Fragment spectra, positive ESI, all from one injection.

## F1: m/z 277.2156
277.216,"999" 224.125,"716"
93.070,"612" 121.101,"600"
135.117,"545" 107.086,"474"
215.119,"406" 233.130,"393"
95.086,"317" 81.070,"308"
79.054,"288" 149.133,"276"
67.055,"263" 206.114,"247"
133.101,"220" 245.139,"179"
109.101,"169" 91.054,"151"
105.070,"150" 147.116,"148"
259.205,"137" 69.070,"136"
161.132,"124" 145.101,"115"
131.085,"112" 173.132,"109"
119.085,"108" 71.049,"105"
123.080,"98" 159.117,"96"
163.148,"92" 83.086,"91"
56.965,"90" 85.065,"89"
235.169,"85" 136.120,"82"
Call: Ion formula C18H29O2+; adduct and structure open. Class: Fatty Acyls. RT 275 s.
Peak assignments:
  67.055 C5H7+
  69.070 C5H9+
  71.049 C4H7O+
  79.054 C6H7+ loss of C12H22O2
  81.070 C6H9+ loss of C12H20O2
  83.086 C6H11+ loss of C12H18O2
  85.065 C5H9O+ loss of C13H20O
  91.054 C7H7+ loss of C11H22O2
  93.070 C7H9+ loss of C11H20O2
  95.086 C7H11+ loss of C11H18O2
  105.070 C8H9+ loss of C10H20O2
  107.086 C8H11+ loss of C10H18O2
  109.101 C8H13+ loss of C10H16O2
  119.085 C9H11+ loss of C9H18O2
  121.101 C9H13+ loss of C9H16O2
  123.080 C8H11O+ loss of C10H18O
  131.085 C10H11+ loss of C8H18O2
  133.101 C10H13+ loss of C8H16O2
  135.117 C10H15+ loss of C8H14O2
  145.101 C11H13+ loss of C7H16O2
  147.116 C11H15+ loss of C7H14O2
  149.133 C11H17+ loss of C7H12O2
  159.117 C12H15+ loss of C6H14O2
  161.132 C12H17+ loss of C6H12O2
  163.148 C12H19+ loss of C6H10O2
  173.132 C13H17+ loss of C5H12O2
  235.169 C15H23O2+ loss of C3H6
  259.205 C18H27O+ loss of H2O
  277.216 C18H29O2+ precursor

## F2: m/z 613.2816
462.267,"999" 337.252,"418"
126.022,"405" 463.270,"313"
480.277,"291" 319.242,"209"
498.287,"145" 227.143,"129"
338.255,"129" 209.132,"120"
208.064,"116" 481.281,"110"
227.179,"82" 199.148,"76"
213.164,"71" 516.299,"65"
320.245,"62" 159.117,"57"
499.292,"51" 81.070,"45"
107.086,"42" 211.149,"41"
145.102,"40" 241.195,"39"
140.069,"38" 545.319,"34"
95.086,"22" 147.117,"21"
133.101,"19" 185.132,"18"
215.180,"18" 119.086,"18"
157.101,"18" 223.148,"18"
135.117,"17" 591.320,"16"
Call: [M+NH4]+ of C26H45NO10S2; a weak lead is 3-Sulfocholyltaurine, CC(CCC(=O)NCCS(=O)(=O)O)C1CCC2C3C(O)CC4CC(OS(=O)(=O)O)CCC4(C)C3CC(O)C12C or something close to it. Class: Steroids and steroid derivatives. RT 277 s.
Ranked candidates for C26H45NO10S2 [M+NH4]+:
  3-Sulfocholyltaurine, CC(CCC(=O)NCCS(=O)(=O)O)C1CCC2C3C(O)CC4CC(OS(=O)(=O)O)CCC4(C)C3CC(O)C12C, p=0.24
  CC(CCC(=O)NCCS(=O)(=O)O)C1CCC2C3C(OS(=O)(=O)O)CC4CC(O)CCC4(C)C3CC(O)C12C, p=0.14
  CC(CCC(=O)NCCS(=O)(=O)O)C1CCC2C3C(O)CC4CC(O)CCC4(C)C3CC(OS(=O)(=O)O)C12C (in silico), p=0.03
  none of these, p=0.59
Peak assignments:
  81.070 C6H9+
  107.086 C8H11+
  126.022 C2H8NO3S+
  159.117 C12H15+
  199.148 C15H19+
  208.064 C7H14NO4S+
  211.149 C16H19+
  213.164 C16H21+
  227.143 C16H19O+
  227.179 C17H23+
  462.267 C22H40NO9+ loss of C4H9NOS2
  480.277 C22H42NO10+ loss of C4H7NS2
  516.299 C26H46NO7S+ loss of H3NO3S

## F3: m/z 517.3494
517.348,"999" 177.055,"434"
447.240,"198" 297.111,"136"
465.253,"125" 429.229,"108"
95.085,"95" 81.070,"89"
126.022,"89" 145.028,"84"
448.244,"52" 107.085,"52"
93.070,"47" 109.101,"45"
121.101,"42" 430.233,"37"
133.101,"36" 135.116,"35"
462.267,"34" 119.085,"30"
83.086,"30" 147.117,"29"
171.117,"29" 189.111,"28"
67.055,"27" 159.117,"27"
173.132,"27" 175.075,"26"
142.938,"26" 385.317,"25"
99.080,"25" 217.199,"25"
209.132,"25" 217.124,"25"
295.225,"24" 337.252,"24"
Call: Ion formula probably C29H50NaO6+. A better scan would help confirm this. RT 288 s.
Peak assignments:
  67.055 C5H7+
  81.070 C6H9+
  83.086 C6H11+
  93.070 C7H9+
  95.085 C7H11+
  99.080 C6H11O+
  107.085 C8H11+
  109.101 C8H13+
  119.085 C9H11+
  121.101 C9H13+
  133.101 C10H13+
  135.116 C10H15+
  145.028 C9H5O2+
  147.117 C11H15+
  159.117 C12H15+
  171.117 C13H15+
  173.132 C13H17+
  175.075 C11H11O2+
  177.055 C10H9O3+
  189.111 C9H17O4+
  209.132 C16H17+
  337.252 C22H34NaO+ loss of C7H16O5
  517.348 C29H50NaO6+ precursor

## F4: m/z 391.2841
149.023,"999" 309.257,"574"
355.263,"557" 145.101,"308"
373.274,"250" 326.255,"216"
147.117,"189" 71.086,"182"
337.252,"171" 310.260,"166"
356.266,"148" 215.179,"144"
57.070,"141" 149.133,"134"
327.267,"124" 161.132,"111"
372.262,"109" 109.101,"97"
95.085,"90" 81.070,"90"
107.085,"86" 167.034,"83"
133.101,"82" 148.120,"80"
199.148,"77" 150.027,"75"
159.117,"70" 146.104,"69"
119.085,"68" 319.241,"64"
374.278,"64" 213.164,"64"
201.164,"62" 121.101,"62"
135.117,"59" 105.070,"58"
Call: Likely 12-Ketolithocholic acid, CC(CCC(=O)O)C1CCC2C3CCC4CC(O)CCC4(C)C3CC(=O)C12C or a close isomer (C24H38O4, [M+H]+). Class: Steroids and steroid derivatives. RT 289 s.
Ranked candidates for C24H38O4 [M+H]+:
  12-Ketolithocholic acid, CC(CCC(=O)O)C1CCC2C3CCC4CC(O)CCC4(C)C3CC(=O)C12C, p=0.28
  3beta-Hydroxy-11-oxo-5beta-cholan-24-oic Acid, CC(CCC(=O)O)C1CCC2C3CCC4CC(O)CCC4(C)C3C(=O)CC12C, p=0.12
  3alpha,7beta-Dihydroxy-5beta-chol-22-en-24-oic Acid, CC(C=CC(=O)O)C1CCC2C3C(O)CC4CC(O)CCC4(C)C3CCC12C, p=0.06
  7beta-Hydroxy-12-oxo-5beta-cholan-24-oic Acid, CC(CCC(=O)O)C1CCC2C3C(O)CC4CCCCC4(C)C3CC(=O)C12C, p=0.05
  none of these, p=0.49
Peak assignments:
  57.070 C4H9+
  71.086 C5H11+
  81.070 C6H9+
  95.085 C7H11+
  105.070 C8H9+
  107.085 C8H11+
  109.101 C8H13+
  119.085 C9H11+
  121.101 C9H13+
  133.101 C10H13+
  135.117 C10H15+
  145.101 C11H13+
  147.117 C11H15+
  149.023 C8H5O3+
  149.133 C11H17+
  159.117 C12H15+
  161.132 C12H17+
  167.034 C8H7O4+
  199.148 C15H19+ loss of C9H20O4
  201.164 C15H21+ loss of C9H18O4
  213.164 C16H21+ loss of C8H18O4
  215.179 C16H23+ loss of C8H16O4
  309.257 C23H33+ loss of CH6O4
  319.241 C24H31+ loss of H8O4
  327.267 C23H35O+ loss of CH2O2 + H2O
  337.252 C24H33O+ loss of 3 H2O
  355.263 C24H35O2+ loss of 2 H2O
  373.274 C24H37O3+ loss of H2O

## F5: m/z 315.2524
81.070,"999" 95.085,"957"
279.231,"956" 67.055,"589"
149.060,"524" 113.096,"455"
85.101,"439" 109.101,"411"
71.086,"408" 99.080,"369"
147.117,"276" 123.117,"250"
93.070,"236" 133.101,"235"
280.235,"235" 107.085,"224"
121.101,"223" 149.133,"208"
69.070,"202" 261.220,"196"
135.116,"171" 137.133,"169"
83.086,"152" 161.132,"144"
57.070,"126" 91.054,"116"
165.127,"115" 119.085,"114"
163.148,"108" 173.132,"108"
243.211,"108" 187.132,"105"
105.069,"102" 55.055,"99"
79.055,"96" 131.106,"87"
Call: Likely formula C18H34O4 ([M+H]+, ion C18H35O4+). Class: Fatty Acyls. RT 290 s.
Peak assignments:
  55.055 C4H7+
  57.070 C4H9+
  67.055 C5H7+
  69.070 C5H9+
  71.086 C5H11+
  79.055 C6H7+
  81.070 C6H9+
  83.086 C6H11+
  85.101 C6H13+
  91.054 C7H7+
  93.070 C7H9+
  95.085 C7H11+
  99.080 C6H11O+
  105.069 C8H9+
  107.085 C8H11+
  109.101 C8H13+
  113.096 C7H13O+
  119.085 C9H11+ loss of C9H24O4
  121.101 C9H13+ loss of C9H22O4
  123.117 C9H15+ loss of C9H20O4
  131.106 C7H15O2+ loss of C11H20O2
  133.101 C10H13+ loss of C8H22O4
  135.116 C10H15+ loss of C8H20O4
  137.133 C10H17+ loss of C8H18O4
  147.117 C11H15+ loss of C7H20O4
  149.133 C11H17+ loss of C7H18O4
  161.132 C12H17+ loss of C6H18O4
  163.148 C12H19+ loss of C6H16O4
  165.127 C11H17O+ loss of C7H18O3
  173.132 C13H17+ loss of C5H18O4
  187.132 C10H19O3+ loss of C8H16O
  243.211 C18H27+ loss of H8O4
  261.220 C18H29O+ loss of 3 H2O
  279.231 C18H31O2+ loss of 2 H2O

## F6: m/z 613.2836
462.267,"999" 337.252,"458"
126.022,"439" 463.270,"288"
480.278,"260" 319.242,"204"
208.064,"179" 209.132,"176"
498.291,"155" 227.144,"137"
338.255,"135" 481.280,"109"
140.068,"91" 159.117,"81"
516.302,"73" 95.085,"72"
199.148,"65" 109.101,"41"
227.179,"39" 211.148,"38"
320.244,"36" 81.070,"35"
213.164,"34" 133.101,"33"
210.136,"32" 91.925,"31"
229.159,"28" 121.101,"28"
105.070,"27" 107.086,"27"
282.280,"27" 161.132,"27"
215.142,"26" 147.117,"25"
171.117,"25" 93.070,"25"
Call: [M+NH4]+ of C26H45NO10S2; a weak lead is 3-Sulfocholyltaurine, CC(CCC(=O)NCCS(=O)(=O)O)C1CCC2C3C(O)CC4CC(OS(=O)(=O)O)CCC4(C)C3CC(O)C12C or something close to it. Class: Steroids and steroid derivatives. RT 299 s.
Ranked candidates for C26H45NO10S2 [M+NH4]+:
  3-Sulfocholyltaurine, CC(CCC(=O)NCCS(=O)(=O)O)C1CCC2C3C(O)CC4CC(OS(=O)(=O)O)CCC4(C)C3CC(O)C12C, p=0.24
  CC(CCC(=O)NCCS(=O)(=O)O)C1CCC2C3C(OS(=O)(=O)O)CC4CC(O)CCC4(C)C3CC(O)C12C, p=0.14
  CC(CCC(=O)NCCS(=O)(=O)O)C1CCC2C3C(O)CC4CC(O)CCC4(C)C3CC(OS(=O)(=O)O)C12C (in silico), p=0.03
  none of these, p=0.59
Peak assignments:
  95.085 C7H11+
  109.101 C8H13+
  126.022 C2H8NO3S+
  159.117 C12H15+
  199.148 C15H19+
  208.064 C7H14NO4S+
  227.144 C16H19O+
  462.267 C22H40NO9+ loss of C4H9NOS2
  498.291 C23H48NO6S2+ loss of C3HNO4

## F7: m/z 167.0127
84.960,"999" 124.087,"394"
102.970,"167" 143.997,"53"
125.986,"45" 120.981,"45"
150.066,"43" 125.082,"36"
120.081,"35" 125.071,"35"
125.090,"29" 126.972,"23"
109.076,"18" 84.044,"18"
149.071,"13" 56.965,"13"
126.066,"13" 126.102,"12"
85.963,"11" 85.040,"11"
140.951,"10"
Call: Reads as calcium adduct ion (CaC5H7N2O2+). RT 302 s.

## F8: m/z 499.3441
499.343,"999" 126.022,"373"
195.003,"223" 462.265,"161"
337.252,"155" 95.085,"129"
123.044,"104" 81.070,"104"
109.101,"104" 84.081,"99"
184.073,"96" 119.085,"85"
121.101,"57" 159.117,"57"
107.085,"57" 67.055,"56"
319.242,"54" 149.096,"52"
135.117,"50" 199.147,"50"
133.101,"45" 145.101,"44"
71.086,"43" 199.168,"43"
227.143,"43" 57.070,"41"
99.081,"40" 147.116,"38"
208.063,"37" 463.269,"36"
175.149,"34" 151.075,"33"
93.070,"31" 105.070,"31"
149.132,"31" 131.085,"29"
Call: Small ions: 159.117 C12H15+, 149.132 C11H17+, 145.101 C11H13+, 135.117 C10H15+, 133.101 C10H13+, 131.085 C10H11+, 121.101 C9H13+, 119.085 C9H11+, 109.101 C8H13+, 107.085 C8H11+, 105.070 C8H9+, 95.085 C7H11+, 93.070 C7H9+, 84.081 C5H10N+, 81.070 C6H9+, 71.086 C5H11+, 67.055 C5H7+, 57.070 C4H9+. Commonly read as 84.081 (lysine or pipecolate immonium), though other structures fit. RT 304 s.

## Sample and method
Sample origin: Mus musculus
Instrument: Q Exactive
Preparation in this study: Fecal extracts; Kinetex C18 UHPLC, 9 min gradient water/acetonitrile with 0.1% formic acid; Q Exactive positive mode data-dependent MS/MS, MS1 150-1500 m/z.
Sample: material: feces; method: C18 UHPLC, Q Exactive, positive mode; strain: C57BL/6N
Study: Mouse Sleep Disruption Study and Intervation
